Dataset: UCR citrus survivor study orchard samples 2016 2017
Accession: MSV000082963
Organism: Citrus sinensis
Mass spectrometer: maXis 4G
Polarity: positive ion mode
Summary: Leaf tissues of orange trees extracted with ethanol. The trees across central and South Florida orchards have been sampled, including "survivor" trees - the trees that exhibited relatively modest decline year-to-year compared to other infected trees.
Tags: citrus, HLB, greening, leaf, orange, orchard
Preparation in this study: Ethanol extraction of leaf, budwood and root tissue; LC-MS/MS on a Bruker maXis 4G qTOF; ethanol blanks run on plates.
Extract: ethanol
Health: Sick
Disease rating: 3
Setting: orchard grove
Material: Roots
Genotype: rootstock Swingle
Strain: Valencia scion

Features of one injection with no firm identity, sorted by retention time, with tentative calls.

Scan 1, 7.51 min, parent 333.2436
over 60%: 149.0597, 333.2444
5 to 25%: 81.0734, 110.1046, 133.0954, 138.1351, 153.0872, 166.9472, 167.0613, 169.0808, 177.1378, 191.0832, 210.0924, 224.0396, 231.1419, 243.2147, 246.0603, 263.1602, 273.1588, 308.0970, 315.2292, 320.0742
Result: Best ion formula, uncertain: C21H33O3+. Much of the strong signal is not assigned to this ion.

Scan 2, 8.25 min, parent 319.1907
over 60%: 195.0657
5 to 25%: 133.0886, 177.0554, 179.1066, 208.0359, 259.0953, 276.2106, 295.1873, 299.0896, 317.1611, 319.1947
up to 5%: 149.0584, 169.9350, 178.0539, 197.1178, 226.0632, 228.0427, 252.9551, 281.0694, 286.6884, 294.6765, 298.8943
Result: Ion C19H27O4+, likely [M+H]+ of C19H26O4; structure open. (p = 0.84).
Fragment ions: 177.0554: C10H9O3+; 179.1066: C11H15O2+; 195.0657: C10H11O4+; 197.1178: C11H17O3+; 319.1947: C19H27O4+ (precursor)
Possible structures for C19H26O4 [M+H]+ (probability): CCc1cc(O)c(CC=C(C)CCC=C(C)C)c(O)c1C(=O)O (0.38); CCC(=O)c1c(O)cc(O)c(CC=C(C)CCC=C(C)C)c1O (0.06); CC(C)=CCCC(C)=CCc1c(O)cc(CCC(=O)O)cc1O (0.04); not listed (0.52)

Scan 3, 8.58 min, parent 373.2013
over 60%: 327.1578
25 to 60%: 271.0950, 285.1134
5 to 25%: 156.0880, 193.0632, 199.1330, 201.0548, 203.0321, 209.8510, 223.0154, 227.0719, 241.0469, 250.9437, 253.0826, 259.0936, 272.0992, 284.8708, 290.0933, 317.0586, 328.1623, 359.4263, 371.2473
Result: Best ion formula, uncertain: C22H29O5+. Much of the strong signal is not assigned to this ion.

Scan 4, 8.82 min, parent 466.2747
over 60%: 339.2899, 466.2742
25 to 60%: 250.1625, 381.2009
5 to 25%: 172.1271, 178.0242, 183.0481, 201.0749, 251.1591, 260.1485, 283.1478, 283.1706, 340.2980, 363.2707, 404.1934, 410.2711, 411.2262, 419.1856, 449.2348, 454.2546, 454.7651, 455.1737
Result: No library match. Formula: undetermined.

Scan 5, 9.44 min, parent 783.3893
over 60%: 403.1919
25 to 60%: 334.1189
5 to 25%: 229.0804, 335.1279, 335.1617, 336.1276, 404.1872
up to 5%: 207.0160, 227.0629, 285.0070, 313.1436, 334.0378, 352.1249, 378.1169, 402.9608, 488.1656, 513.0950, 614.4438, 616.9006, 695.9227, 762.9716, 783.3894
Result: Best ion formula, uncertain: C48H56NaO8+. Class: Coumarins and derivatives. (p = 0.86).
Fragment ions: 335.1617: C20H24NaO3+; 783.3894: C48H56NaO8+ (precursor)

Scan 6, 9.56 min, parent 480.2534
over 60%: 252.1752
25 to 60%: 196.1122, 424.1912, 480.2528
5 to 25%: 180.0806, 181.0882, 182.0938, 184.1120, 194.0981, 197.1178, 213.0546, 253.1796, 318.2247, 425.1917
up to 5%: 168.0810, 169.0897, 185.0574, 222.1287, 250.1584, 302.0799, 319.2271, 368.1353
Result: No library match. Ranked ion formulas (unconfirmed): C32H34NO3+, score 0.47; C24H38N3O5S+, score 0.09. Neutral losses: C4H8 to 424.1912.

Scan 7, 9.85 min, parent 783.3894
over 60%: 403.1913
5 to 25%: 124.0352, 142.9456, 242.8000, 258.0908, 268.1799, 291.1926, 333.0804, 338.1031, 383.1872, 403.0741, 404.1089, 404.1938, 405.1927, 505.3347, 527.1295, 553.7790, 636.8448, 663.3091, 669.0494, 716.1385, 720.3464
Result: Best ion formula, uncertain: C48H56NaO8+. A better scan would help confirm this. (p = 0.80).
Fragment ions: 291.1926: C16H28NaO3+; 383.1872: C23H27O5+; 505.3347: C33H45O4+

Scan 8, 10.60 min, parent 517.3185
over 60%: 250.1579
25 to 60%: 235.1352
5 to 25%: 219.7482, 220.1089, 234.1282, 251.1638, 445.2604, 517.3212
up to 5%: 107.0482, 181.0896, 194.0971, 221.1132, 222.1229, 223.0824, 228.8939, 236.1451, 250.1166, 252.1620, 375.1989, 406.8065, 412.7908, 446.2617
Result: Ion C36H41N2O+, likely [M+H]+ of C36H40N2O; structure open. (p = 0.73).
Fragment ions: 234.1282: C17H16N+; 236.1451: C17H18N+; 250.1579: C18H20N+; 517.3212: C36H41N2O+ (precursor)

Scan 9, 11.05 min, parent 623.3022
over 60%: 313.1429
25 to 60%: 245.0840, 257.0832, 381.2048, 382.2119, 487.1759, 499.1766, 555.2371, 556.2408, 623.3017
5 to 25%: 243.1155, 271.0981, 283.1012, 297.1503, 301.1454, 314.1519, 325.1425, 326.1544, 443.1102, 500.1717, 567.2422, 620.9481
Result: Ion C39H43O7+, likely [M+H]+ of C39H42O7; structure open. (p = 0.79).
Fragment ions: 243.1155: C19H15+; 257.0832: C15H13O4+; 271.0981: C16H15O4+; 297.1503: C19H21O3+; 301.1454: C18H21O4+; 313.1429: C19H21O4+; 325.1425: C20H21O4+; 381.2048: C24H29O4+; 443.1102: C26H19O7+; 487.1759: C29H27O7+; 499.1766: C30H27O7+; 555.2371: C34H35O7+ (C5H8 lost); 567.2422: C35H35O7+ (C4H8 lost); 623.3017: C39H43O7+ (precursor)

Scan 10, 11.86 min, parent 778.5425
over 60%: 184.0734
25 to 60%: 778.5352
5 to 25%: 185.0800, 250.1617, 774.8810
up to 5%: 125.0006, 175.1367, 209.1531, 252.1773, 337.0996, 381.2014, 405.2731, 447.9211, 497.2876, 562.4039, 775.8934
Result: Ion C44H77NO8P+, likely [M+H]+ of C44H76NO8P; structure open. Class: Glycerophospholipids. (p = 0.90).
Fragment ions: 125.0006: C2H6O4P+; 184.0734: C5H15NO4P+; 185.0800: C9H13O4+; 250.1617: C18H20N+; 778.5352: C44H77NO8P+ (precursor)

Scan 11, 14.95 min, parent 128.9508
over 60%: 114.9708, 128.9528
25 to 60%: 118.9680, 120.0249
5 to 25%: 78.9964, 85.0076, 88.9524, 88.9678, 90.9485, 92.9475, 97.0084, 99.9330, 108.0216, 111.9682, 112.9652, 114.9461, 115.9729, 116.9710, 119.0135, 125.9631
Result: Likely inorganic or metal-containing ion. A better scan would help confirm this. (p = 0.78)

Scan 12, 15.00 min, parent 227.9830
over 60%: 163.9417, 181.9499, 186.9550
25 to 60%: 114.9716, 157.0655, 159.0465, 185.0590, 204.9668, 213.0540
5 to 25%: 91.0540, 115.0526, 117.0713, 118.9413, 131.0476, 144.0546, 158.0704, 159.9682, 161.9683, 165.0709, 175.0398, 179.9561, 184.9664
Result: Likely inorganic or metal-containing ion. A better scan would help confirm this. (p = 0.78)

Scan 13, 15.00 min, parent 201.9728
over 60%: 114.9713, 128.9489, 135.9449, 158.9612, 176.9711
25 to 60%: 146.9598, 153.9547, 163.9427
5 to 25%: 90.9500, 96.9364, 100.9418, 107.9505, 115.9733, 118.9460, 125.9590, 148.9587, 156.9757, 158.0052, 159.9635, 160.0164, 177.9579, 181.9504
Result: Likely inorganic or metal-containing ion. (p = 0.80)
